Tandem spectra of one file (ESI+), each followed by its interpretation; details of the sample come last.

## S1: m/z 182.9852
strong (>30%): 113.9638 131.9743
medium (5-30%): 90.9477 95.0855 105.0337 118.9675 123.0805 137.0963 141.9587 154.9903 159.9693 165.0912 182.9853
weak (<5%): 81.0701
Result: Likely inorganic or metal-containing ion. A better scan would help confirm this. Estimated probability 0.78. It comes off at 9.9 min.

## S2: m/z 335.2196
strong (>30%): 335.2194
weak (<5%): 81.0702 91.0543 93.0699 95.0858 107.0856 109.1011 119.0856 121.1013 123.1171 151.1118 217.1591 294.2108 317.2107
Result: Best ion formula, uncertain: C18H32NaO4+. A better scan would help confirm this. Estimated probability 0.76. It comes off at 10.0 min.
Peak formulas, by exact mass: m/z 335.2194 C18H32NaO4+ (precursor) | m/z 217.1591 C15H21O+ | m/z 151.1118 C10H15O+ | m/z 123.1171 C9H15+ | m/z 121.1013 C9H13+ | m/z 119.0856 C9H11+ | m/z 109.1011 C8H13+ | m/z 107.0856 C8H11+ | m/z 95.0858 C7H11+ | m/z 93.0699 C7H9+ | m/z 91.0543 C7H7+ | m/z 81.0702 C6H9+

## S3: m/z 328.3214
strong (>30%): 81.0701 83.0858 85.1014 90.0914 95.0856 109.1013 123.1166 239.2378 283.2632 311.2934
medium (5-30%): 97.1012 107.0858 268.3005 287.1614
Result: [M+H]+ of C20H41NO2; a weak lead is (2-amino-2-methylpropyl) hexadecanoate, CCCCCCCCCCCCCCCC(=O)OCC(C)(C)N or something close to it. Estimated probability 0.65. It comes off at 10.0 min.
Ranked candidates for C20H41NO2 [M+H]+: (2-amino-2-methylpropyl) hexadecanoate, CCCCCCCCCCCCCCCC(=O)OCC(C)(C)N, p=0.65 | N-(4-hydroxybutyl)hexadecanamide, CCCCCCCCCCCCCCCC(=O)NCCCCO, p=0.04 | other, p=0.31
Peak formulas, by exact mass: m/z 283.2632 C18H35O2+ | m/z 268.3005 C18H38N+ | m/z 239.2378 C16H31O+ | m/z 123.1166 C9H15+ | m/z 109.1013 C8H13+ | m/z 107.0858 C8H11+ | m/z 97.1012 C7H13+ | m/z 95.0856 C7H11+ | m/z 90.0914 C4H12NO+ | m/z 85.1014 C6H13+ | m/z 83.0858 C6H11+ | m/z 81.0701 C6H9+

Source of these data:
Source given for the study: environmental samples
Mass spectrometer: Q Exactive
Material: aerosol filter extract
Title: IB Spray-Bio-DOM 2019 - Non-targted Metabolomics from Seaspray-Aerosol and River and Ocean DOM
